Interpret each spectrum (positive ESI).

{"spectrum": 1, "charge": "1+", "precursor_mz": 245.1606, "data": [[70.0654, 24, "C4H8N+ loss of C6H13N3O3"], [71.0493, 5, "C4H7O+ loss of C6H14N4O2"], [72.0810, 8, "C4H10N+ loss of C6H11N3O3"], [86.0601, 6, "C4H8NO+ loss of C6H13N3O2"], [88.0756, 5, "C4H10NO+ loss of C6H11N3O2"], [100.0757, 6, "C5H10NO+ loss of C5H11N3O2"], [110.0599, 5, "C6H8NO+ loss of C4H13N3O2"], [111.0441, 8, "C6H7O2+ loss of C4H14N4O"], [113.0709, 6, "C5H9N2O+ loss of C5H12N2O2"], [115.0867, 15, "C5H11N2O+ loss of C5H10N2O2"], [116.0707, 12, "C5H10NO2+ loss of C5H11N3O"], [128.0706, 6, "C6H10NO2+ loss of C4H11N3O"], [132.0658, 6, "C5H10NO3+ loss of C5H11N3"], [158.0923, 29, "C6H12N3O2+ loss of C4H9NO"], [167.0704, 6], [175.1190, 21, "C6H15N4O2+ loss of C4H6O"], [183.1131, 6, "C9H15N2O2+ loss of CH6N2O"], [185.1286, 12, "C9H17N2O2+ loss of CH4N2O"], [186.1127, 24, "C9H16NO3+ loss of CH5N3"], [198.1240, 14, "C9H16N3O2+ loss of CH5NO"], [199.1277, 6], [200.1285, 6], [209.0807, 5], [227.1015, 7], [228.1228, 6], [228.1340, 23, "C10H18N3O3+ loss of NH3"], [229.1173, 6], [245.1606, 100, "precursor"]]}
ID: [M+H]+ of C10H20N4O3; a weak lead is C4:0 N-Acyl Arginine, CCCC(=O)NC(CCCNC(=N)N)C(=O)O or something close to it. The candidate was generated in silico. Likely class: Carboxylic acids and derivatives. RT 26 s.
Structure candidates for C10H20N4O3 [M+H]+, most likely first: C4:0 N-Acyl Arginine, CCCC(=O)NC(CCCNC(=N)N)C(=O)O (in silico), p=0.72 | none of these, p=0.28

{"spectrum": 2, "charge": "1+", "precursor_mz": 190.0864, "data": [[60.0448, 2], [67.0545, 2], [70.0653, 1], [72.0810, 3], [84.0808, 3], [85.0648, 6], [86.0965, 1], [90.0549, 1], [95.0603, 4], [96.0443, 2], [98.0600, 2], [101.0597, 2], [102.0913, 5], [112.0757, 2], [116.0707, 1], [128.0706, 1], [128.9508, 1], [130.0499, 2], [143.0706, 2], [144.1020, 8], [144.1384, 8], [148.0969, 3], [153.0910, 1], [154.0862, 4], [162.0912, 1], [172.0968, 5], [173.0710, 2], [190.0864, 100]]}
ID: Composition C11H12NO2+; not identified further. This ion alone may not settle the call. RT 27 s.

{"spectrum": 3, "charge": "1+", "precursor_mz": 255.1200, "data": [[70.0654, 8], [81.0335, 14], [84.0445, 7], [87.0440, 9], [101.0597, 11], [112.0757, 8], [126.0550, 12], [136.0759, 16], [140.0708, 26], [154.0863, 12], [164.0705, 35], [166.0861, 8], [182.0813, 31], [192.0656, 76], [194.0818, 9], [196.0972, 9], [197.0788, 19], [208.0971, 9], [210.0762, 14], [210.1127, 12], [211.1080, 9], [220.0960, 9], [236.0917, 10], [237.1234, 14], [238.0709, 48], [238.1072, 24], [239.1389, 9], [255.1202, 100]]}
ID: Fragments with one fitting formula: 136.0759 C8H10NO+, 112.0757 C6H10NO+, 101.0597 C5H9O2+, 87.0440 C4H7O2+, 84.0445 C4H6NO+, 70.0654 C4H8N+. Possible markers: 136.0759 (tyrosine immonium). Formula: undetermined. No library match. RT 33 s.

{"spectrum": 4, "charge": "1+", "precursor_mz": 264.1343, "data": [[81.0336, 14, "C5H5O+ loss of C8H13N3O2"], [83.0491, 8, "C5H7O+ loss of C8H11N3O2"], [96.0444, 16, "C5H6NO+ loss of C8H12N2O2"], [99.0552, 10, "C4H7N2O+ loss of C9H11NO2"], [101.0597, 8, "C5H9O2+ loss of C8H9N3O"], [107.0490, 8, "C7H7O+ loss of C6H11N3O2"], [111.0441, 15, "C6H7O2+ loss of C7H11N3O"], [111.0918, 10, "C6H11N2+ loss of C7H7NO3"], [113.0709, 7, "C5H9N2O+ loss of C8H9NO2"], [115.0503, 53, "C4H7N2O2+ loss of C9H11NO"], [121.0886, 6], [127.0504, 19, "C5H7N2O2+ loss of C8H11NO"], [136.0760, 9, "C8H10NO+ loss of C5H8N2O2"], [145.0608, 7, "C5H9N2O3+ loss of C8H9N"], [151.0755, 25, "C9H11O2+ loss of C4H7N3O"], [155.0817, 10, "C7H11N2O2+ loss of C6H7NO"], [165.1023, 12, "C9H13N2O+ loss of C4H5NO2"], [166.0862, 15, "C9H12NO2+ loss of C4H6N2O"], [169.0972, 61, "C8H13N2O2+ loss of C5H5NO"], [176.0821, 10, "C9H10N3O+ loss of C4H8O2"], [218.0920, 6, "C11H12N3O2+ loss of C2H6O"], [219.1125, 6, "C12H15N2O2+ loss of CH3NO"], [219.1492, 27], [221.1282, 8, "C12H17N2O2+ loss of HNCO"], [246.1118, 10], [247.1073, 12, "C13H15N2O3+ loss of NH3"], [248.0909, 6], [264.1341, 100, "precursor"]]}
ID: Ion formula probably C13H18N3O3+. RT 34 s.

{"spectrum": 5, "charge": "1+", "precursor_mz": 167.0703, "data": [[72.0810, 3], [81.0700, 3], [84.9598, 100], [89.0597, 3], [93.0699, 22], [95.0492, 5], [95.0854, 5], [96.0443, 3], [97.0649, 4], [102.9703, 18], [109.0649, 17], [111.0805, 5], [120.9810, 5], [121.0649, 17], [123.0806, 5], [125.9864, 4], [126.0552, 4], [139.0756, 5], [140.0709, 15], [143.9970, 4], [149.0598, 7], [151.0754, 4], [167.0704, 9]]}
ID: Composition C9H11O3+; not identified further. Some main peaks are unassigned, so the spectrum may be mixed. RT 37 s.

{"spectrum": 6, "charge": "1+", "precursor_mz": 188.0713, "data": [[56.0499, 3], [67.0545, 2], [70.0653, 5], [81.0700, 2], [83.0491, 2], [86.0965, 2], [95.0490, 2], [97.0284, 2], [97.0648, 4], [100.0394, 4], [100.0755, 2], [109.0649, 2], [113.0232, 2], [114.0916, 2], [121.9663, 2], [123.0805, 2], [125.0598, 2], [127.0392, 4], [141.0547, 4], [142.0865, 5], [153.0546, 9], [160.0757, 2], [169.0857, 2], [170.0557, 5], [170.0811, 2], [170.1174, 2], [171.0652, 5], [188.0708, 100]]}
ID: Ion formula probably C11H10NO2+. May be an in-source fragment. RT 41 s.

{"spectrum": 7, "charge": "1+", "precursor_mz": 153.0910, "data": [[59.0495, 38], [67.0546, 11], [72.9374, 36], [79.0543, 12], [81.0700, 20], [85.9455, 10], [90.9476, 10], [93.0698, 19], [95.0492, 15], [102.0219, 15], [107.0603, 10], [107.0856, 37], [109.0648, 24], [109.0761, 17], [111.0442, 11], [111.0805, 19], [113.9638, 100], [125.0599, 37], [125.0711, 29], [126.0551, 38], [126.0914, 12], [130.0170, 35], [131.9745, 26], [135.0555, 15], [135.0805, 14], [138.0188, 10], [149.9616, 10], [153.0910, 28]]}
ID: Ion C9H13O2+, likely [M+H]+ of C9H12O2; structure open. RT 43 s.

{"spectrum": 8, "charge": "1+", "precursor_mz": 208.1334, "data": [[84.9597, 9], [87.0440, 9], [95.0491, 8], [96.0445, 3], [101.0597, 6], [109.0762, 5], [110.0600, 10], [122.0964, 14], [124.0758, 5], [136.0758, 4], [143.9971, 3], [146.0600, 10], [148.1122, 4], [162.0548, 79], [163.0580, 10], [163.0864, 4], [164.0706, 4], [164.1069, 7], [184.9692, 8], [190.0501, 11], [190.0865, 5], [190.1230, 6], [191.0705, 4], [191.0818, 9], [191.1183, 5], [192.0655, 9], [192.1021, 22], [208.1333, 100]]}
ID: Ion formula probably C12H18NO2+. RT 45 s.

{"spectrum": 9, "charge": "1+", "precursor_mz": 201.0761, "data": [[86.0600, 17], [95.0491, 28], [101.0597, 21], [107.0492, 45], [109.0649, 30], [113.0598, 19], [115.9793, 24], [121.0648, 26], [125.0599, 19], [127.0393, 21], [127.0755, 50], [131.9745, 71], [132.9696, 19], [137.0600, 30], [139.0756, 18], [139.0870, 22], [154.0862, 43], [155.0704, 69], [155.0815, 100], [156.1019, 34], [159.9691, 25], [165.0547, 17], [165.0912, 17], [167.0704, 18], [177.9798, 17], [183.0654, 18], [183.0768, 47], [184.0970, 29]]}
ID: Precursor loses H2O to 183.0654, CH2O2 to 155.0704, CH2O2 + H2O to 137.0600, C2H2O3 to 127.0755. Fragments with one fitting formula: 155.0815 C7H11N2O2+, 155.0704 C8H11O3+, 139.0756 C8H11O2+, 137.0600 C8H9O2+, 127.0755 C7H11O2+, 127.0393 C6H7O3+, 125.0599 C7H9O2+, 121.0648 C8H9O+, 113.0598 C6H9O2+, 109.0649 C7H9O+, 107.0492 C7H7O+, 101.0597 C5H9O2+, 95.0491 C6H7O+. Formula: undetermined. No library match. RT 46 s.

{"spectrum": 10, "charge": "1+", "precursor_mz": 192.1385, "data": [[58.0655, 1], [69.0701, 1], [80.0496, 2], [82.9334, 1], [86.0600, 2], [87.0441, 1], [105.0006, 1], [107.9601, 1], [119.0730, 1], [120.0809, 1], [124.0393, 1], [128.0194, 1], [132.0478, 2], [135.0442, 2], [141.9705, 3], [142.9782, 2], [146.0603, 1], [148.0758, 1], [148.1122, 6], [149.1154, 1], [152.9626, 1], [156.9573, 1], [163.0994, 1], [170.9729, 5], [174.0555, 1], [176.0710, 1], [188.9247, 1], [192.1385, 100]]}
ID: Fragments with one fitting formula: 148.1122 C10H14N+, 120.0809 C8H10N+, 86.0600 C4H8NO+, 80.0496 C5H6N+, 69.0701 C5H9+, 58.0655 C3H8N+. Formula: undetermined. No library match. RT 53 s.

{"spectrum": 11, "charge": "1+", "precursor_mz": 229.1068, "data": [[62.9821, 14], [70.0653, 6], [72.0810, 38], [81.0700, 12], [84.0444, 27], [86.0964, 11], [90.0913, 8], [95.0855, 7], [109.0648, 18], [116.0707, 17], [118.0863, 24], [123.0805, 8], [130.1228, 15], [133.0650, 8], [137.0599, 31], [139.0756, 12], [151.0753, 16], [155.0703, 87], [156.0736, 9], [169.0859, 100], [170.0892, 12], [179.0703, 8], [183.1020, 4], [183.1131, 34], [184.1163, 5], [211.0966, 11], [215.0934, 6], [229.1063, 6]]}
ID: Precursor loses H2O to 211.0966, C2H4O2 to 169.0859. Fragments with one fitting formula: 155.0703 C8H11O3+, 139.0756 C8H11O2+, 137.0599 C8H9O2+, 123.0805 C8H11O+, 118.0863 C5H12NO2+, 109.0648 C7H9O+, 95.0855 C7H11+, 90.0913 C4H12NO+, 86.0964 C5H12N+, 84.0444 C4H6NO+, 81.0700 C6H9+, 72.0810 C4H10N+, 70.0653 C4H8N+. Possible markers: 84.0444 (glutamate or glutamine fragment). Formula: undetermined. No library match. RT 57 s.

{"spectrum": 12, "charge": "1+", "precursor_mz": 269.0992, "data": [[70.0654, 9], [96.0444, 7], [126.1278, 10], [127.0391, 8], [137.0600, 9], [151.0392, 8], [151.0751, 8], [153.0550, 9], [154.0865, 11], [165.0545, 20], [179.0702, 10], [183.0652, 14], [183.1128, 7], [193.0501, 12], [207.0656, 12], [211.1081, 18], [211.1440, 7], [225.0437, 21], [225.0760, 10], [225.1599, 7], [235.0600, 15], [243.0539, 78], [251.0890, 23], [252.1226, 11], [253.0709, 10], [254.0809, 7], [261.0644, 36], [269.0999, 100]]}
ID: Precursor loses H2O to 251.0890. Fragments with one fitting formula: 127.0391 C6H7O3+, 96.0444 C5H6NO+, 70.0654 C4H8N+. Formula: undetermined. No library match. RT 58 s.

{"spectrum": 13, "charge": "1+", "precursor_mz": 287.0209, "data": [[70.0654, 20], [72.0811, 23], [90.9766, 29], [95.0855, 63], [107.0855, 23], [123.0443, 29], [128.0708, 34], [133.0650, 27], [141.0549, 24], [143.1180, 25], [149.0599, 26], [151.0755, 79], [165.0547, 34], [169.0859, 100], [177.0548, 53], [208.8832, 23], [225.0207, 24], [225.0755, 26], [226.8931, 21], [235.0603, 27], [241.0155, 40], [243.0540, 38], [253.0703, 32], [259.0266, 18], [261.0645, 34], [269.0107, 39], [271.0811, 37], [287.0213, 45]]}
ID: Precursor loses H2O to 269.0107, CO to 259.0266, CH2O2 to 241.0155. Fragments with one fitting formula: 141.0549 C7H9O3+, 123.0443 C7H7O2+, 72.0811 C4H10N+, 70.0654 C4H8N+. Possible markers: 70.0654 (proline immonium). Formula: undetermined. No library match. RT 58 s.

{"spectrum": 14, "charge": "1+", "precursor_mz": 424.1745, "data": [[82.9399, 3], [184.0719, 26, "C7H10N3O3+"], [212.1031, 100, "C9H14N3O3+"], [213.1065, 6], [239.9813, 3], [355.8157, 3], [424.1747, 65, "precursor"]]}
ID: Ion formula probably C19H27ClN5O4+. RT 63 s.
Structure candidates for C19H26ClN5O4 [M+H]+, most likely first: CCc1nn(CCCN2CCN(c3cc(O)cc(Cl)c3)CC2)c(=O)n1CC(=O)O (in silico), p=0.06 | O=c1n(CCCN2CCN(c3ccc(O)c(Cl)c3)CC2)nc2n1CCC(O)C2O (in silico), p=0.04 | none of these, p=0.90

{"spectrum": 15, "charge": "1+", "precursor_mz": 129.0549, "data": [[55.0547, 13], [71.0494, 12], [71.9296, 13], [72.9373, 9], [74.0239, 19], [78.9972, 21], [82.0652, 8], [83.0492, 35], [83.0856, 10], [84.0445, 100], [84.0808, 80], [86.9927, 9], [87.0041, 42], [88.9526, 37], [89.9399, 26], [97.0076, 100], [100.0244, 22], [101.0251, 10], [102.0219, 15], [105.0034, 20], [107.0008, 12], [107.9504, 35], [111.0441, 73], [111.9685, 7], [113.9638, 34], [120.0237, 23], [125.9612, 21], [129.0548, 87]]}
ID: Precursor loses H2O to 111.0441, CH2O2 to 83.0492, C2H2O3 to 55.0547. Fragments with one fitting formula: 111.0441 C6H7O2+, 84.0445 C4H6NO+, 83.0492 C5H7O+, 74.0239 C2H4NO2+, 71.0494 C4H7O+, 55.0547 C4H7+. Possible markers: 84.0445 (glutamate or glutamine fragment). Formula: undetermined. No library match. RT 64 s.

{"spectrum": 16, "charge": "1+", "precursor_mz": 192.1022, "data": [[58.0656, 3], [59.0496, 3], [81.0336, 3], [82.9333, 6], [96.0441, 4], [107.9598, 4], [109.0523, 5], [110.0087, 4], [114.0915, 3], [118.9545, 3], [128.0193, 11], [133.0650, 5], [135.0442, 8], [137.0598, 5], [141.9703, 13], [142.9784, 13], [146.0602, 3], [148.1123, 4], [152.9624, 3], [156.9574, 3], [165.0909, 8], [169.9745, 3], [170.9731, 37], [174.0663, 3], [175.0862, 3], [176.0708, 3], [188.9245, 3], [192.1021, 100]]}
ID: Ion formula probably C11H14NO2+. This spectrum alone may not be enough to confirm it. RT 66 s.

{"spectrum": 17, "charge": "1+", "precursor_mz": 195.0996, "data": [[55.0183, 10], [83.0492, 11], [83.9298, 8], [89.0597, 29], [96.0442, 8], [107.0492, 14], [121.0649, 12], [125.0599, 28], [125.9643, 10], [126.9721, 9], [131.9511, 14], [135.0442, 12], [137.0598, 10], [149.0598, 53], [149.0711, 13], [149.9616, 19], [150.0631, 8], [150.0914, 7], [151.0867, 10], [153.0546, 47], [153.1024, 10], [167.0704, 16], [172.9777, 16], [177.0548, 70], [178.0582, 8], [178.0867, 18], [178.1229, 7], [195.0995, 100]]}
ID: Fragments with one fitting formula: 153.1024 C8H13N2O+, 153.0546 C8H9O3+, 151.0867 C8H11N2O+, 150.0914 C9H12NO+, 125.0599 C7H9O2+, 121.0649 C8H9O+, 107.0492 C7H7O+, 89.0597 C4H9O2+, 83.0492 C5H7O+, 55.0183 C3H3O+. Possible markers: 89.0597 (polyethylene glycol unit). Formula: undetermined. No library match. RT 70 s.

{"spectrum": 18, "charge": "1+", "precursor_mz": 190.1441, "data": [[67.0545, 9, "C5H7+ loss of C4H13NO3"], [72.0810, 9, "C4H10N+ loss of C5H10O3"], [81.0336, 36, "C5H5O+ loss of C4H15NO2"], [81.0700, 11, "C6H9+ loss of C3H11NO3"], [82.0370, 4], [93.0699, 5, "C7H9+ loss of C2H11NO3"], [95.0855, 49, "C7H11+ loss of C2H9NO3"], [96.0888, 4], [105.9631, 9], [107.0856, 4], [109.0649, 11, "C7H9O+ loss of C2H11NO2"], [109.1013, 60, "C8H13+ loss of CH7NO3"], [110.1047, 4], [111.0807, 4], [116.9666, 3], [119.0857, 9, "C9H11+ loss of H9NO3"], [121.9663, 4], [127.0755, 4], [128.0195, 9], [129.0547, 4], [137.0964, 100, "C9H13O+ loss of 2 H2O + NH3"], [138.0997, 11], [139.9825, 7], [144.1022, 11, "C7H14NO2+ loss of C2H6O"], [146.0601, 4], [148.9768, 4], [155.1067, 8, "C9H15O2+ loss of H2O + NH3"], [167.9771, 9]]}
ID: Ion formula probably C9H20NO3+. RT 71 s.

{"spectrum": 19, "charge": "1+", "precursor_mz": 266.1384, "data": [[55.0548, 19, "C4H7+"], [70.0653, 5, "C4H8N+ loss of C10H12O4"], [72.0811, 7, "C4H10N+ loss of C10H10O4"], [81.0336, 7, "C5H5O+ loss of C9H15NO3"], [83.0491, 8, "C5H7O+ loss of C9H13NO3"], [96.0443, 17, "C5H6NO+ loss of C9H14O3"], [101.0598, 28, "C5H9O2+ loss of C9H11NO2"], [114.0913, 12, "C6H12NO+ loss of C8H8O3"], [121.0650, 11, "C8H9O+ loss of C6H11NO3"], [144.1020, 7, "C7H14NO2+ loss of C7H6O2"], [146.0926, 16], [162.0915, 5, "C10H12NO+ loss of C4H8O3"], [166.0863, 80, "C9H12NO2+ loss of C5H8O2"], [167.0893, 6], [176.1072, 23, "C11H14NO+ loss of C3H6O3"], [180.1024, 6, "C10H14NO2+ loss of C4H6O2"], [192.1023, 5, "C11H14NO2+ loss of C3H6O2"], [204.1018, 14, "C12H14NO2+ loss of C2H6O2"], [208.0974, 5, "C11H14NO3+ loss of C3H6O"], [209.1286, 30], [219.1483, 5], [220.1442, 6], [221.1288, 6], [222.1125, 14, "C12H16NO3+ loss of C2H4O"], [226.1544, 7], [248.1288, 9, "C14H18NO3+ loss of H2O"], [250.1073, 10, "C13H16NO4+ loss of CH4"], [266.1384, 100, "precursor"]]}
ID: Ion formula probably C14H20NO4+. RT 74 s.

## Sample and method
Sample origin: Homo sapiens
Instrument: Q Exactive
This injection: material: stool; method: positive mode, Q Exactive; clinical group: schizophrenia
Data set: Schizophrenia and aging study
MassIVE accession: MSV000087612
